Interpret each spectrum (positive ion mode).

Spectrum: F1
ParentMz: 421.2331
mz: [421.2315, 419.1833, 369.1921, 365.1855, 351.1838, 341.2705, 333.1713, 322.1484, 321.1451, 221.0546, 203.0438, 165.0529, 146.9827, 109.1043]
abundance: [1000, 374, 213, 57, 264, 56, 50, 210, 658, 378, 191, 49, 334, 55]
ann: ["C18H39NaO7P+ precursor", null, null, null, null, null, null, null, "C12H27NaO6P+", "C6H15NaO5P+", "C6H13NaO4P+", null, "C2H5NaO4P+", null]
Result: Likely Tri(butoxyethyl)phosphate, CCCCOCCOP(=O)(OCCOCCCC)OCCOCCCC (C18H39O7P, [M+Na]+). Class: Organic phosphoric acids and derivatives. This scan alone may not settle the call. (p = 0.73). tR 402 s.
Chance of each structure for C18H39O7P [M+Na]+: 73% Tri(butoxyethyl)phosphate, CCCCOCCOP(=O)(OCCOCCCC)OCCOCCCC; 7% tris[2-(2-methylpropoxy)ethyl] phosphate, CC(C)COCCOP(=O)(OCCOCC(C)C)OCCOCC(C)C; 20% none of these

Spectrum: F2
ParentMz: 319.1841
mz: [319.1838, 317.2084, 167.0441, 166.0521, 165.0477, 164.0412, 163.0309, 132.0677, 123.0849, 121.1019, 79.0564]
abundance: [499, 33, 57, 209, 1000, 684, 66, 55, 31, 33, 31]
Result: Candidate ion formulas, none certain: C18H27N2OS+ (54% of fragment height). If right, neutral C18H26N2OS, [M+H]+. tR 380 s.

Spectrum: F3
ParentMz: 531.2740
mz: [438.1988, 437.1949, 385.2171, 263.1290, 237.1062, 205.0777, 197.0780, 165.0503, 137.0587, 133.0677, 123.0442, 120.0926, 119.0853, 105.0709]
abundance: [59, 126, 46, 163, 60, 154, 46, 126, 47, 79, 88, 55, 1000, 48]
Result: Fragments with one fitting formula: 123.0442 C7H7O2+, 119.0853 C9H11+. tR 348 s.

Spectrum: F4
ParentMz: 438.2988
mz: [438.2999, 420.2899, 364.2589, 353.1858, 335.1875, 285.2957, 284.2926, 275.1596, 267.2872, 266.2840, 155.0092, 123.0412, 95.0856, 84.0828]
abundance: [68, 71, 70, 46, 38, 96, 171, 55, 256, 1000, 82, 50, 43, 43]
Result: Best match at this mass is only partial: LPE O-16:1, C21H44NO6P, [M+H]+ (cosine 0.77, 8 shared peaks). tR 397 s.

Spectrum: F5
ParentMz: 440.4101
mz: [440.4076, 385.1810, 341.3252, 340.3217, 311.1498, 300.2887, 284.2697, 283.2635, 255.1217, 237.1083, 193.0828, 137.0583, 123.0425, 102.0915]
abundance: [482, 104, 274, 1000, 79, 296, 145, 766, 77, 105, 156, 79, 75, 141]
ann: ["C27H54NO3+ precursor", null, null, "C21H42NO2+", null, null, null, "C18H35O2+", null, null, null, null, null, "C5H12NO+"]
Result: Ion C27H54NO3+, likely [M+H]+ of C27H53NO3; structure open. This scan alone may not settle the call. (p = 0.91). tR 438 s.
Chance of each structure for C27H53NO3 [M+H]+: 18% CCCCCCCCCCCCCCCC(=O)OCCN1C(C)(C)CC(O)CC1(C)C (in silico); 82% none of these

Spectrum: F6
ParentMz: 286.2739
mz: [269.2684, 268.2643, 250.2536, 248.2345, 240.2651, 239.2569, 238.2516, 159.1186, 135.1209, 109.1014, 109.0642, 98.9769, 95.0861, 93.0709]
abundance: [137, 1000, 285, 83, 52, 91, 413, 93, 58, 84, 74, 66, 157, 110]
ann: [null, "C17H34NO+", "C17H32N+", null, null, null, null, null, null, "C8H13+", "C7H9O+", null, "C7H11+", "C7H9+"]
Result: Ion C17H36NO2+, likely [M+H]+ of C17H35NO2; structure open. Class: Organooxygen compounds. This scan alone may not settle the call. (p = 0.93). tR 350 s.

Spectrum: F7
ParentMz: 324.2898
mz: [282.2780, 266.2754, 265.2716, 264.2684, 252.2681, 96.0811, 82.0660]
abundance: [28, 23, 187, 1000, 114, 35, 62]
ann: [null, null, null, "C18H34N+", "C17H34N+", null, "C5H8N+"]
Result: Likely the lipid Cer 20:1;O2 (C20H39NO3, [M+H-H2O]+). (p = 0.74). tR 421 s.

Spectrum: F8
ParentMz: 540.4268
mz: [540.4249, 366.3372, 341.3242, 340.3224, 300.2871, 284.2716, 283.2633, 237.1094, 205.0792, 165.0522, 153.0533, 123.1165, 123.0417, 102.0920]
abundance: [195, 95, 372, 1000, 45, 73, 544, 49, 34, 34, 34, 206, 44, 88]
ann: ["C31H58NO6+ precursor", "C23H44NO2+", null, "C21H42NO2+", null, null, "C18H35O2+", null, null, null, null, "C9H15+", null, "C5H12NO+"]
Result: Ion C31H58NO6+, likely [M+H]+ of C31H57NO6; structure open. Class: Fatty Acyls. (p = 0.80). tR 444 s.
Chance of each structure for C31H57NO6 [M+H]+: 23% CCCCCCCCCCCCCCCC(=O)OCCN1C(C)(C)CC(OC(=O)CCC(=O)O)CC1(C)C (in silico); 77% none of these

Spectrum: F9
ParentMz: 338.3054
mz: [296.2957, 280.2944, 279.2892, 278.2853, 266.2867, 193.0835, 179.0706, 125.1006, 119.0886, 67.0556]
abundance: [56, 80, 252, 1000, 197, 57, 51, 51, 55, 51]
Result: Losses from the precursor: C2H4O2 to 278.2853. Candidate ion formulas, none certain: C21H40NO2+ (34% of fragment height). tR 435 s.

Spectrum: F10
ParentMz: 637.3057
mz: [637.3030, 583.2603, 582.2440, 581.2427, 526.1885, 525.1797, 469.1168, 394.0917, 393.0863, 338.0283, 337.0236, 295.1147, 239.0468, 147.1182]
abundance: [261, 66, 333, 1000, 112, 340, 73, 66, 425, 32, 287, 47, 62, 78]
ann: ["C33H51O8P2+ precursor", "C29H45O8P2+", null, "C29H43O8P2+", "C25H36O8P2+•", "C25H35O8P2+", "C21H27O8P2+", null, "C15H23O8P2+", null, "C11H15O8P2+", null, "C11H12O4P+", null]
Result: Ion formula probably C33H51O8P2+. (p = 0.58). tR 490 s.
Chance of each structure for C33H50O8P2 [M+H]+: 47% CC(C)(C)c1ccc(OP2(=O)OCC3(CO2)COP(=O)(Oc2ccc(C(C)(C)C)cc2C(C)(C)C)OC3)c(C(C)(C)C)c1; 53% none of these

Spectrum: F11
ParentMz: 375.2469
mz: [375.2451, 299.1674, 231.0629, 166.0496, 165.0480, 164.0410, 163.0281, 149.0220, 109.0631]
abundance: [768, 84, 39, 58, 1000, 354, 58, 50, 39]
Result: Candidate ion formulas, none certain: C22H35N2OS+ (53% of fragment height). tR 467 s.

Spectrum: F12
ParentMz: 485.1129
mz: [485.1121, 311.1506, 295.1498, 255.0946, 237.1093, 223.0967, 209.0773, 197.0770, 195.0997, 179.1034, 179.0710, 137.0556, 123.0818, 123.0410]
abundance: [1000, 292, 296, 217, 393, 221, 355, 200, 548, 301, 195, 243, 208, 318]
ann: ["C23H21F3N2NaO3S+ precursor", null, null, null, null, null, null, null, null, null, null, null, "C5H12FO2+", null]
Result: Ion formula probably C23H21F3N2NaO3S+. This ion alone may not settle the call. (p = 0.72). tR 461 s.

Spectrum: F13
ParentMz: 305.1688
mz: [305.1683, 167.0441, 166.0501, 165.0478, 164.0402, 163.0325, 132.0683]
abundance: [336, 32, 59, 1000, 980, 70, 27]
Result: Candidate ion formulas, none certain: C17H25N2OS+ (78% of fragment height). tR 353 s.

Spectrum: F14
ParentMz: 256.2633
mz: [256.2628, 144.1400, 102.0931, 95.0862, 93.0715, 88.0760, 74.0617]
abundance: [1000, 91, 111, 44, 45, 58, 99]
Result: Ion C16H34NO+, likely [M+H]+ of C16H33NO; structure open. tR 464 s.

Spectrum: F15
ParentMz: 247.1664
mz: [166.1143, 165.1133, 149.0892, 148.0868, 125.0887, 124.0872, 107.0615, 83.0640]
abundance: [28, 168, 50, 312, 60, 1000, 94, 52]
ann: [null, "C8H13N4+", null, "C8H10N3+", null, "C6H10N3+", null, null]
Result: Ion formula probably C12H19N6+. (p = 0.74). tR 538 s.

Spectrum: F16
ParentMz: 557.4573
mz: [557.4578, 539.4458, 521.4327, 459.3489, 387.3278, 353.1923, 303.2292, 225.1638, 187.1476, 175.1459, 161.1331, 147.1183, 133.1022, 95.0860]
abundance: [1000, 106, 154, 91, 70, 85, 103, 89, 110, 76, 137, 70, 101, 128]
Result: Ion formula probably C36H61O4+. tR 391 s.

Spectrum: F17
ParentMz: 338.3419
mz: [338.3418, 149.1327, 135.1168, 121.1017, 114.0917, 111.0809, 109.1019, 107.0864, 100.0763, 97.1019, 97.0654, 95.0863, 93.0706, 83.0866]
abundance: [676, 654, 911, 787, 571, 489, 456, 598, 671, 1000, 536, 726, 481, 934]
ann: ["C22H44NO+ precursor", "C11H17+", "C10H15+", "C9H13+", "C6H12NO+", "C7H11O+", "C8H13+", "C8H11+", "C5H10NO+", "C7H13+", "C6H9O+", "C7H11+", "C7H9+", "C6H11+"]
Result: Ion C22H44NO+, likely [M+H]+ of C22H43NO; structure open. Class: Fatty Acyls. (p = 0.97). tR 547 s.

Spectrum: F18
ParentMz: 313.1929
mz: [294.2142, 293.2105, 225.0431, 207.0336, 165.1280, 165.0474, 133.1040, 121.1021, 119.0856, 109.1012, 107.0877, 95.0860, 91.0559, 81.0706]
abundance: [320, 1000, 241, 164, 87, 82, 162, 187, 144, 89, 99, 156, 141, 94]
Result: Fragments with one fitting formula: 165.1280 C11H17O+, 119.0856 C9H11+, 109.1012 C8H13+, 95.0860 C7H11+, 81.0706 C6H9+. tR 363 s.

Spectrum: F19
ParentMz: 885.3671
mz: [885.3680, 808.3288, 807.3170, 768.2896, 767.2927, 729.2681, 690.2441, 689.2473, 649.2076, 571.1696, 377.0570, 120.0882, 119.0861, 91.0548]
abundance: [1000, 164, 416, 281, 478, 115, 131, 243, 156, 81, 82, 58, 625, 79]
ann: ["C53H59O8P2+ precursor", "C47H54O8P2+•", null, null, null, null, "C45H40O3P2+•", "C45H38O5P+", "C42H35O3P2+", "C36H28O5P+", null, null, "C9H11+", "C7H7+"]
Result: Tentatively CC(C)(c1ccccc1)c1ccc(OP2(=O)OCC3(CO2)COP(=O)(Oc2ccc(C(C)(C)c4ccccc4)cc2C(C)(C)c2ccccc2)OC3)c(C(C)(C)c2ccccc2)c1 (C53H58O8P2, [M+H]+). (p = 0.54). tR 541 s.
Chance of each structure for C53H58O8P2 [M+H]+: 54% CC(C)(c1ccccc1)c1ccc(OP2(=O)OCC3(CO2)COP(=O)(Oc2ccc(C(C)(C)c4ccccc4)cc2C(C)(C)c2ccccc2)OC3)c(C(C)(C)c2ccccc2)c1; 46% none of these

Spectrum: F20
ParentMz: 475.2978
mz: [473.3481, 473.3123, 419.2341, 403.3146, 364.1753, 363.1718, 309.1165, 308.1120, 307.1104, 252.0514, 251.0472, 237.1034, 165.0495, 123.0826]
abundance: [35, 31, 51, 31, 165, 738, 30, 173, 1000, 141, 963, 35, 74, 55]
ann: [null, null, "C24H36O4P+", null, null, "C20H28O4P+", null, null, "C16H20O4P+", null, "C12H12O4P+", null, null, null]
Result: Ion C28H44O4P+, likely [M+H]+ of C28H43O4P; structure open. Class: Organic phosphoric acids and derivatives. (p = 0.90). tR 482 s.
Chance of each structure for C28H43O4P [M+H]+: 30% bis(2,4-ditert-butylphenyl) hydrogen phosphate, CC(C)(C)c1ccc(OP(=O)(O)Oc2ccc(C(C)(C)C)cc2C(C)(C)C)c(C(C)(C)C)c1; 7% bis(2,6-ditert-butylphenyl) hydrogen phosphate, CC(C)(C)c1cccc(C(C)(C)C)c1OP(=O)(O)Oc1c(C(C)(C)C)cccc1C(C)(C)C; 4% CC(C)(C)CC(C)(C)c1ccc(OP(=O)(O)Oc2ccc(C(C)(C)CC(C)(C)C)cc2)cc1; 3% bis(3,5-ditert-butylphenyl) hydrogen phosphate, CC(C)(C)c1cc(OP(=O)(O)Oc2cc(C(C)(C)C)cc(C(C)(C)C)c2)cc(C(C)(C)C)c1; 56% none of these

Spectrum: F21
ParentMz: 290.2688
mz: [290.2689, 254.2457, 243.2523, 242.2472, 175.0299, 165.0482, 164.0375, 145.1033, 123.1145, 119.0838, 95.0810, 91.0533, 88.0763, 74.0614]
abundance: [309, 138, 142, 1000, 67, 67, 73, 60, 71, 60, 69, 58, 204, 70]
ann: ["C16H36NO3+ precursor", null, null, "C15H32NO+", null, null, null, null, null, null, null, null, "C4H10NO+", null]
Result: Ion formula probably C16H36NO3+. This ion alone may not settle the call. (p = 0.61). tR 320 s.

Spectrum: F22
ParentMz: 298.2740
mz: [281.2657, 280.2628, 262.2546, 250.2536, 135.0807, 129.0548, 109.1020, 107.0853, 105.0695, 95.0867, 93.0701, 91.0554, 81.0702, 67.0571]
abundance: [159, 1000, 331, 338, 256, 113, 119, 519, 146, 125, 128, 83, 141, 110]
ann: [null, "C18H34NO+", null, "C17H32N+", "C9H11O+", null, "C8H13+", "C8H11+", "C8H9+", null, "C7H9+", null, "C6H9+", null]
Result: Tentatively the lipid SPB 18:2;O2 (C18H35NO2, [M+H]+). (p = 0.69). tR 345 s.

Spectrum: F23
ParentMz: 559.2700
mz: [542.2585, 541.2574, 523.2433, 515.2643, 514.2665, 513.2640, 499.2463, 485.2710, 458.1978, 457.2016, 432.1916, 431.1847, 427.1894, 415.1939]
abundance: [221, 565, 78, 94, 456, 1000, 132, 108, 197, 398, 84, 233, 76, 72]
ann: [null, "C34H37O6+", null, null, null, "C33H37O5+", null, "C32H37O4+", null, "C29H29O5+", null, "C27H27O5+", "C28H27O4+", null]
Result: Ion formula probably C34H39O7+. (p = 0.53). tR 447 s.
Chance of each structure for C34H38O7 [M+H]+: 22% CC1(C)CCCC2(C)C3=CC(=O)C(=O)C(=C4C(=O)C5C(C)(C)CCCC5(C)c5cc(O)c(O)cc54)C3=C(O)C(O)=C12; 6% CC(=O)C1=C(O)C2(O)C(=O)C3=C(O)c4c(O)ccc(-c5ccc(C(C)C)cc5)c4CC3(C)CC2(C)C(C(C)C)C1=O; 72% none of these

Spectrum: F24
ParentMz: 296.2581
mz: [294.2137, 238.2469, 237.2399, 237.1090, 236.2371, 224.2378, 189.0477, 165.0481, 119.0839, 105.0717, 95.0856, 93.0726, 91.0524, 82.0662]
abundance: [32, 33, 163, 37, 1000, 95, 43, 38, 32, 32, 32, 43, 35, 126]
ann: [null, null, null, null, "C16H30N+", "C15H30N+", null, null, null, null, null, null, null, "C5H8N+"]
Result: Ion formula probably C18H34NO2+. This ion alone may not settle the call. (p = 0.63). tR 379 s.

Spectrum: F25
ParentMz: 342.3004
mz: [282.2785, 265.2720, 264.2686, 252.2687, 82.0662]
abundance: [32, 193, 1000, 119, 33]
ann: [null, null, "C18H34N+", "C17H34N+", null]
Result: Likely the lipid Cer 20:1;O2 (C20H39NO3, [M+H]+). (p = 0.78). tR 420 s.

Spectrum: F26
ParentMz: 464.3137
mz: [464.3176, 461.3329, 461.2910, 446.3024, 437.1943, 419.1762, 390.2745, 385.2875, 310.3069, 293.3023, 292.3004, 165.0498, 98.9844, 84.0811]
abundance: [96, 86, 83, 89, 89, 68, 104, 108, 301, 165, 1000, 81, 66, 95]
ann: ["C23H47NO6P+ precursor", null, null, "C23H45NO5P+", null, null, null, "C22H42O3P+", null, null, "C20H38N+", null, "H4O4P+", "C5H10N+"]
Result: [M+H]+ of LPE O-18:2, C23H46NO6P. This scan alone may not settle the call. (p = 0.91). tR 407 s.

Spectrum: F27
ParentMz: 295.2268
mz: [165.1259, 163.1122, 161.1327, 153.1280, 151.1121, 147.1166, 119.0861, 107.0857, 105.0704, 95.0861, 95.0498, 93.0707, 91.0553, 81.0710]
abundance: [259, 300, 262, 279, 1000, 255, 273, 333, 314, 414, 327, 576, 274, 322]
ann: [null, "C11H15O+", "C12H17+", "C10H17O+", "C10H15O+", "C11H15+", "C9H11+", "C8H11+", "C8H9+", "C7H11+", "C6H7O+", "C7H9+", "C7H7+", null]
Result: Ion C18H31O3+, likely [M+H]+ of C18H30O3; structure open. Class: Fatty Acyls. (p = 0.93). tR 402 s.

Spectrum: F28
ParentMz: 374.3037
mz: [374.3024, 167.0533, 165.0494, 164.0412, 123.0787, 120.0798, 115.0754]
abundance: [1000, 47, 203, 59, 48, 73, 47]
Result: Composition C22H41NNaO2+; not identified further. This ion alone may not settle the call. tR 458 s.

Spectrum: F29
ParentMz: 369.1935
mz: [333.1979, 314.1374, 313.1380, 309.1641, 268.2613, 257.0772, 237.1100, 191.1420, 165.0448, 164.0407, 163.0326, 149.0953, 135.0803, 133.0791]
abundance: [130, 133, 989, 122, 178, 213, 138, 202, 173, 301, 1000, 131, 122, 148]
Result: Fragments with one fitting formula: 135.0803 C9H11O+. tR 358 s.

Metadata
Source: Ceratotherium simum simum
Mass spectrometer: maXis
Preparation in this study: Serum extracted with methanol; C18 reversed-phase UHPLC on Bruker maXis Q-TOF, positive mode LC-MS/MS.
Treatment: digested
Extract: methanol
Material: serum
Study: SD Zoo - Rhino serum - 2020
Tags: Rhino, serum metabolome
